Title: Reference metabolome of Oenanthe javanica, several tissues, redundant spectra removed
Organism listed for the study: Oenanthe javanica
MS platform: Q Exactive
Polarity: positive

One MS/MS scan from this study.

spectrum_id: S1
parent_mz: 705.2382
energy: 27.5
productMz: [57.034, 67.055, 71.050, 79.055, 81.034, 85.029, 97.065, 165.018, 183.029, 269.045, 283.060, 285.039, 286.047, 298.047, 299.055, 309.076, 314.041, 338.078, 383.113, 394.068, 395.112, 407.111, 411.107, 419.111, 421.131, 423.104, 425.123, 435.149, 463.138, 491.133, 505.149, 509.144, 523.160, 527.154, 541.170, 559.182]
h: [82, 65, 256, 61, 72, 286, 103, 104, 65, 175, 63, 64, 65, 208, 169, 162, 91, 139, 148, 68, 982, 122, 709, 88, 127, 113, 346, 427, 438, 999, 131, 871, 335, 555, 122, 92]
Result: Ion formula probably C34H41O16+.
Peak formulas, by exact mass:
- 57.034: C3H5O+
- 67.055: C5H7+
- 71.050: C4H7O+
- 79.055: C6H7+
- 81.034: C5H5O+
- 85.029: C4H5O2+
- 97.065: C6H9O+
- 165.018: C8H5O4+
- 183.029: C8H7O5+
- 269.045: C15H9O5+
- 283.060: C16H11O5+
- 285.039: C15H9O6+
- 298.047: C16H10O6+•
- 299.055: C16H11O6+
- 309.076: C18H13O5+
- 338.078: C19H14O6+•
- 383.113: C21H19O7+
- 395.112: C22H19O7+
- 411.107: C22H19O8+
- 425.123: C23H21O8+
- 463.138: C26H23O8+
- 509.144: C27H25O10+ loss of C7H16O6
- 523.160: C28H27O10+ loss of C6H14O6
- 527.154: C27H27O11+ loss of C7H14O5
- 541.170: C28H29O11+ loss of C6H12O5
- 559.182: C28H31O12+ loss of C6H10O4
